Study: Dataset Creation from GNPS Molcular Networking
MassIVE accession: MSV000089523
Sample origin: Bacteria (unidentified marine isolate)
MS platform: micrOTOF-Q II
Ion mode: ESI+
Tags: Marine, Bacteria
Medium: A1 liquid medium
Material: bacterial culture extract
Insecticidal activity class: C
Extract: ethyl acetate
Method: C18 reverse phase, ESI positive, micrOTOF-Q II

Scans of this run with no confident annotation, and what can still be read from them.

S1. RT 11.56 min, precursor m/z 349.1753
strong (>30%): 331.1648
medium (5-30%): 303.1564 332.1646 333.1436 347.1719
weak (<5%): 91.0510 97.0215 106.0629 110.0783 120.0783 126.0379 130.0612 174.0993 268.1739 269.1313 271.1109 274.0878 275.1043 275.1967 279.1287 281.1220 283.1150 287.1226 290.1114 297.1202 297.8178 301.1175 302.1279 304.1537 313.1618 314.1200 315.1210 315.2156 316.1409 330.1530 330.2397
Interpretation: Formula candidates: C18H25N2O5+, score 0.66. If right, neutral C18H24N2O5, [M+H]+. If C18H25N2O5+: peaks explained: 333.1436 C17H21N2O5+, 331.1648 C18H23N2O4+. Neutral losses: H2O to 331.1648.

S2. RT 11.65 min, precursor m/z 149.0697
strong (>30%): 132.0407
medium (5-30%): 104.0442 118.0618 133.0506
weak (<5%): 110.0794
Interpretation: The ion is C8H9N2O+. This scan alone may not settle the call.

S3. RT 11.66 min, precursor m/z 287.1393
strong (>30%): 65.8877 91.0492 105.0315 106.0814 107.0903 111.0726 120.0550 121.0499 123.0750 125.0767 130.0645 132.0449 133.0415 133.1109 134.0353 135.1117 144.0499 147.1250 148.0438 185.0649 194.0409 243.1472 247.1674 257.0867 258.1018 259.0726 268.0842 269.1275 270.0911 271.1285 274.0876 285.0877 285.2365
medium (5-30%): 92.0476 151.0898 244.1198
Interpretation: Neutral losses: H2O to 269.1275, CO2 to 243.1472. By mass alone: 147.1250 C5H15N4O+.

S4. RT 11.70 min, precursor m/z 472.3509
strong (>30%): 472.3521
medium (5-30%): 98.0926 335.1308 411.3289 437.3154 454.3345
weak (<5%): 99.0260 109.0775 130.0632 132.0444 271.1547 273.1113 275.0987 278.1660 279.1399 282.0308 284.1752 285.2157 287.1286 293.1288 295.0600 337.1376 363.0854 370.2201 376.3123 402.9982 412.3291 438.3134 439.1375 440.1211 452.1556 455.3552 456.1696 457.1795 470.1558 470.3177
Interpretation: Neutral losses: H2O to 454.3345, C2H4O2 to 412.3291.

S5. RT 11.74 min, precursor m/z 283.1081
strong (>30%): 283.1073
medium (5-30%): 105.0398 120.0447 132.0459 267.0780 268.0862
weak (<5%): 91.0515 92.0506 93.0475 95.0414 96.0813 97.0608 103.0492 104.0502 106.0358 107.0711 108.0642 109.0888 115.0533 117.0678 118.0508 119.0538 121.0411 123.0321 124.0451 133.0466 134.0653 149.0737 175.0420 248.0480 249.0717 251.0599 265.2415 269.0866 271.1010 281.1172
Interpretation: Tentative composition C16H15N2O3+. Confidence 0.58.
Peak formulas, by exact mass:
283.1073 precursor
267.0780 C15H11N2O3+ loss of CH4
120.0447 C7H6NO+
118.0508 C4H8NO3+
117.0678 C9H9+
115.0533 C9H7+
104.0502 C7H6N+
103.0492 C3H7N2O2+
96.0813 C6H10N+
92.0506 C6H6N+
91.0515 C2H7N2O2+

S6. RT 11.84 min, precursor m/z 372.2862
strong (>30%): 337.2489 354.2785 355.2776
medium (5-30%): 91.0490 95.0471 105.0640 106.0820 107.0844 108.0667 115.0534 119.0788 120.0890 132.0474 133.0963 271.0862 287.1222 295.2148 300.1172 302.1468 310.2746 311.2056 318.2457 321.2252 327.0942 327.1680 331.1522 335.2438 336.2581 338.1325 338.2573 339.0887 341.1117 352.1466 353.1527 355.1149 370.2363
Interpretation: Tentative composition C24H38NO2+. This scan alone may not settle the call. Confidence 0.77.
Peak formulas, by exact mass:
354.2785 C24H36NO+ loss of H2O
337.2489 C24H33O+ loss of H2O + NH3
115.0534 C9H7+
107.0844 C8H11+
95.0471 C6H7O+

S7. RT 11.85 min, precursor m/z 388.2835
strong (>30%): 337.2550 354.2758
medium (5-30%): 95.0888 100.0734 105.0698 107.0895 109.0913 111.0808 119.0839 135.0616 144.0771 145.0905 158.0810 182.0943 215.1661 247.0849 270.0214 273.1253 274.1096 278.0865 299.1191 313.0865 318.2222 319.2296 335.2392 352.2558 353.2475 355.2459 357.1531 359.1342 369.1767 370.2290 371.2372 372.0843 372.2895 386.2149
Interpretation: Tentative composition C24H38NO3+.

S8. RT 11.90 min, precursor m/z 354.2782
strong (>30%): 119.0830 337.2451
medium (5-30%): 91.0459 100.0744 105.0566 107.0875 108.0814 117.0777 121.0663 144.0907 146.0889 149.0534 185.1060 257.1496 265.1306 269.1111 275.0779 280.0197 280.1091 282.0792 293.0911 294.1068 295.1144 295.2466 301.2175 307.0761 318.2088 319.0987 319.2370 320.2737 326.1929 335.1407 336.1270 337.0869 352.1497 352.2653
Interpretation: Tentative composition C24H36NO+. This ion alone may not settle the call. Some main peaks are unassigned, so the spectrum may be mixed.

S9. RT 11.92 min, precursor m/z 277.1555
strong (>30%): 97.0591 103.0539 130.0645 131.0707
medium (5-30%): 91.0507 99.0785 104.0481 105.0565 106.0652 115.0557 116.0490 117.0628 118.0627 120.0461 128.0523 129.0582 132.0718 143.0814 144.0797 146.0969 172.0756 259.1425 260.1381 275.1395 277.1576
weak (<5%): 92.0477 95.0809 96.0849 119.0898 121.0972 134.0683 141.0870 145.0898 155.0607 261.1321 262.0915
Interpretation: Tentative composition C15H21N2O3+. Confidence 0.63.
Peak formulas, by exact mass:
259.1425 C15H19N2O2+ loss of H2O
172.0756 C11H10NO+
146.0969 C10H12N+
144.0797 C10H10N+
143.0814 C6H11N2O2+
131.0707 C6H11O3+
130.0645 C9H8N+
121.0972 C4H13N2O2+
116.0490 C8H6N+
106.0652 C7H8N+
104.0481 C7H6N+
103.0539 C8H7+
99.0785 C6H11O+
92.0477 C6H6N+
91.0507 C2H7N2O2+

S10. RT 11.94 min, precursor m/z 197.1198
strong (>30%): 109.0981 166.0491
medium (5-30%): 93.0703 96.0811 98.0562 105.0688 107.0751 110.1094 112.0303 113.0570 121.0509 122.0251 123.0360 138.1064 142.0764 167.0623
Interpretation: By mass alone: 93.0703 C7H9+.

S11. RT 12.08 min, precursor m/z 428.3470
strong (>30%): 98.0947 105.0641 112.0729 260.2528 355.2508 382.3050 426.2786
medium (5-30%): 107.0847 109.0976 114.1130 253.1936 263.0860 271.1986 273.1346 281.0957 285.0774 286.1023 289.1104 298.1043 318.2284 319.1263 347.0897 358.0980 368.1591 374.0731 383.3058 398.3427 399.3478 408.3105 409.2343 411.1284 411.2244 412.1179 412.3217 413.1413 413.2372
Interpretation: Neutral losses: C2H6O to 382.3050. By mass alone: 98.0947 C6H12N+.

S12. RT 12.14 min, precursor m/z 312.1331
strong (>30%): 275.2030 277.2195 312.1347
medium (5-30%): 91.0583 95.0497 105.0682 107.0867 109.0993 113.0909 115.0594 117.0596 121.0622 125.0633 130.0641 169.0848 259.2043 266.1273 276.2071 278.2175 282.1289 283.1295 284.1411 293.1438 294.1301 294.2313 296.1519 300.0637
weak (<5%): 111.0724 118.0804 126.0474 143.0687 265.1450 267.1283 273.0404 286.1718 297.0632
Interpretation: Neutral losses: CH2O2 to 266.1273. By mass alone: 107.0867 C8H11+.

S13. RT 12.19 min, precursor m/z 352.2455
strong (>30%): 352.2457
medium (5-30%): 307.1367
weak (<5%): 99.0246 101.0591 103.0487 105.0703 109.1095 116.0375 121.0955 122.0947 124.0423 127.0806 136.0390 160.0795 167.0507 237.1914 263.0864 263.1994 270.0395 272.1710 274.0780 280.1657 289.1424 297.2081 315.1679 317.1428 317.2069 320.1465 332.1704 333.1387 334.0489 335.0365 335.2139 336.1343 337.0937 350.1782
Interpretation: Neutral losses: H2O + NH3 to 317.2069.

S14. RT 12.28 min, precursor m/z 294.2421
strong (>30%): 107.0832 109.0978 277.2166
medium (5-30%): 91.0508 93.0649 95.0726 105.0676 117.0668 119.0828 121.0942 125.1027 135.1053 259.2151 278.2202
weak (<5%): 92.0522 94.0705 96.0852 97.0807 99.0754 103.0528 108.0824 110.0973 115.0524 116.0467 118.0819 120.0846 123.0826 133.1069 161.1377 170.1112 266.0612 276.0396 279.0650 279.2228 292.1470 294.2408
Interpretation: Ion C18H32NO2+, likely [M+H]+ of C18H31NO2; structure open. Confidence 0.80.
Peak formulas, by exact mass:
294.2408 precursor
277.2166 C18H29O2+ loss of NH3
107.0832 C8H11+
105.0676 C8H9+
103.0528 C8H7+

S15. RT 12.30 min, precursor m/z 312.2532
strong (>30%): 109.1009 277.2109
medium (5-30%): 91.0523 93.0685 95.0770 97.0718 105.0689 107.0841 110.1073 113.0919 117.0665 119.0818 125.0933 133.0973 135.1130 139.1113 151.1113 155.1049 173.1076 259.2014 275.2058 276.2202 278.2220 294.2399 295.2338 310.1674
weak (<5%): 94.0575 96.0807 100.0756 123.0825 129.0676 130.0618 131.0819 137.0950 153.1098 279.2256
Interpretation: Tentative composition C18H34NO3+. Confidence 0.74.
Peak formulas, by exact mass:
294.2399 C18H32NO2+ loss of H2O
259.2014 C18H27O+ loss of 2 H2O + NH3
155.1049 C9H15O2+
151.1113 C10H15O+
139.1113 C9H15O+
137.0950 C9H13O+
129.0676 C10H9+
109.1009 C8H13+
107.0841 C8H11+
105.0689 C8H9+
100.0756 C5H10NO+
93.0685 C7H9+
91.0523 C7H7+
